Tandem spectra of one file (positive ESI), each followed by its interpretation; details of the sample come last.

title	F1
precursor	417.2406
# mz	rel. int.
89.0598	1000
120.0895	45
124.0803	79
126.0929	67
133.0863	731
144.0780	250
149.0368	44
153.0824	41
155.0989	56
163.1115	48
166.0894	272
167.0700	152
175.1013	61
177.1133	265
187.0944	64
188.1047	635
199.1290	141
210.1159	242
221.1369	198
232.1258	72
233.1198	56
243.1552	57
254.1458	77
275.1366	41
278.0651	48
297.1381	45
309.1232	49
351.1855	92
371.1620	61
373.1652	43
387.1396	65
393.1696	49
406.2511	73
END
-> By mass alone: 133.0863 C6H13O3+, 89.0598 C4H9O2+. Often a marker: 133.0863 (polyethylene glycol unit), 89.0598 (polyethylene glycol unit); isomers are possible. Formula: undetermined. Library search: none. It comes off at 3.1 min.

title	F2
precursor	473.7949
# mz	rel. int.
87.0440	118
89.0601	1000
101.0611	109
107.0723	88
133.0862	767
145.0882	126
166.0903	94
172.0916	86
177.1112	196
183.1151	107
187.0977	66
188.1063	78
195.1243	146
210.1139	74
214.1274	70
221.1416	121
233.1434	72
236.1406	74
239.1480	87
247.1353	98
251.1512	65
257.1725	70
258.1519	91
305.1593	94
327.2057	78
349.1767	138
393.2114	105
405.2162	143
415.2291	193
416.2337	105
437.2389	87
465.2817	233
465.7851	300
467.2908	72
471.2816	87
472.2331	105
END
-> By mass alone: 133.0862 C6H13O3+, 89.0601 C4H9O2+, 87.0440 C4H7O2+. Often a marker: 133.0862 (polyethylene glycol unit), 89.0601 (polyethylene glycol unit); isomers are possible. Formula: undetermined. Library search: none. It comes off at 3.1 min.

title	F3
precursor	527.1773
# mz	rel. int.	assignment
89.0582	28
123.0445	24
125.0607	31
133.0901	21
140.0476	34
153.0547	96	C8H9O3+
154.0575	26
165.0862	20
169.0858	21
176.0825	20
181.0494	1000	C9H9O4+
182.0507	92
183.9892	19
185.0809	184	C9H13O4+
186.0816	21
199.0614	67
200.0591	22
249.1111	18
255.1052	19
275.0938	24
291.1526	27
315.1360	19
325.0919	94	C15H17O8+
337.1368	27
343.1008	114
344.1058	45
393.1971	19
407.2548	19
431.7113	20
440.6528	24
469.2317	21
509.2722	20
524.2523	38
524.3118	110
525.2035	29
525.2941	34
END
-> Tentatively COc1cc(C(=O)OCC2OC(Oc3cc(OC)c(OC)c(OC)c3)C(O)C(O)C2O)cc(OC)c1O or a related isomer (C24H30O13, [M+H]+). Class: Tannins. Confidence 0.52. It comes off at 3.1 min.
Ranked candidates for C24H30O13 [M+H]+: COc1cc(C(=O)OCC2OC(Oc3cc(OC)c(OC)c(OC)c3)C(O)C(O)C2O)cc(OC)c1O, p=12% | COc1cc(OC)c(OC2OC(COC(=O)c3cc(OC)c(O)c(OC)c3)C(O)C(O)C2O)c(OC)c1 (in silico), p=4% | something else, p=84%

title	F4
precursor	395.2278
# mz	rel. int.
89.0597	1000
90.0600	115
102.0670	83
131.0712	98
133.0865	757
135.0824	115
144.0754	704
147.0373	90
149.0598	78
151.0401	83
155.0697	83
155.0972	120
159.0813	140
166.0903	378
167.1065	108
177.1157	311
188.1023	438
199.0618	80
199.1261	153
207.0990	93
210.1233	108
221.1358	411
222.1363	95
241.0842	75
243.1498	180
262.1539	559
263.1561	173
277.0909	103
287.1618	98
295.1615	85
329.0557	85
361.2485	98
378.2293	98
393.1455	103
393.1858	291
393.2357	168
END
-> By mass alone: 133.0865 C6H13O3+, 131.0712 C6H11O3+, 89.0597 C4H9O2+. Often a marker: 133.0865 (polyethylene glycol unit), 89.0597 (polyethylene glycol unit); isomers are possible. Formula: undetermined. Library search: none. It comes off at 3.1 min.

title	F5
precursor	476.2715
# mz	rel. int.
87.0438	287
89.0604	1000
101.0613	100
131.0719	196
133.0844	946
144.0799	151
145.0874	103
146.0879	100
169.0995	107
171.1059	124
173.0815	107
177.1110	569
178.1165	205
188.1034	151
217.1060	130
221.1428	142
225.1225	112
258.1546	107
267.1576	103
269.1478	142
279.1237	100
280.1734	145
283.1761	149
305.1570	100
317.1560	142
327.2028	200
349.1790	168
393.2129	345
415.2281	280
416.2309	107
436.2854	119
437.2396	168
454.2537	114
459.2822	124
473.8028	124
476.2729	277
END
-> By mass alone: 89.0604 C4H9O2+, 87.0438 C4H7O2+. Often a marker: 89.0604 (polyethylene glycol unit); isomers are possible. Formula: undetermined. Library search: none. It comes off at 3.1 min.

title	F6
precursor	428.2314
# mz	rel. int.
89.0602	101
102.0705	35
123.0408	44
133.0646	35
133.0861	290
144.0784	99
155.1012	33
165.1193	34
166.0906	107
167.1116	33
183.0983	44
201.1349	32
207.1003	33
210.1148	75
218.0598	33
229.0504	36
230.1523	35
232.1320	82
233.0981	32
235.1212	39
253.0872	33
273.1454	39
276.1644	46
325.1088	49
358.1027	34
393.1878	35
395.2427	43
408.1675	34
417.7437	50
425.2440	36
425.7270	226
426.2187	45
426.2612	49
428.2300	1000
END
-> By mass alone: 133.0861 C6H13O3+, 89.0602 C4H9O2+. Often a marker: 133.0861 (polyethylene glycol unit), 89.0602 (polyethylene glycol unit); isomers are possible. Formula: undetermined. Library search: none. It comes off at 3.1 min.

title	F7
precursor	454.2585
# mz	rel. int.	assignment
89.0598	1000
97.0654	78	C6H9O+
101.0607	146	C5H9O2+
107.0781	54
131.0707	59	C6H11O3+
133.0624	67
133.0855	583
134.0870	126
145.0872	79
166.0900	70
171.0992	72
177.0840	72
177.1132	182
188.1051	58
194.1035	58	C7H16NO5+
197.1263	76
200.1330	100
214.1308	204
225.1224	104
234.2107	54
247.1337	95	C15H19O3+
261.1322	67
293.1327	58
313.1671	56
317.1365	84
349.1935	124
363.1898	87
371.2327	67
393.2067	160	C25H29O4+ (loss of C2H7NO)
435.2361	64
437.2389	171
444.2691	76
449.2329	70
451.2339	201
451.2719	79
452.2710	117
END
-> Ion formula probably C27H36NO5+. Confidence 0.59. It comes off at 3.1 min.

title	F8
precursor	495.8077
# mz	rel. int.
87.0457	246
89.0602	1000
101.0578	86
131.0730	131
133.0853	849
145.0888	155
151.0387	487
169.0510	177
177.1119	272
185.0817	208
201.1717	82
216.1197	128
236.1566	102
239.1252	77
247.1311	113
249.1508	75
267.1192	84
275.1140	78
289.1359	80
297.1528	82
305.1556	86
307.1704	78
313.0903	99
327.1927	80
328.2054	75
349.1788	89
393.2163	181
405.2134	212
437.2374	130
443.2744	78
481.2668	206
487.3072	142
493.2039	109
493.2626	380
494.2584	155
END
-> By mass alone: 169.0510 C9H5N4+, 89.0602 C4H9O2+. Often a marker: 89.0602 (polyethylene glycol unit); isomers are possible. Formula: undetermined. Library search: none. It comes off at 3.1 min.
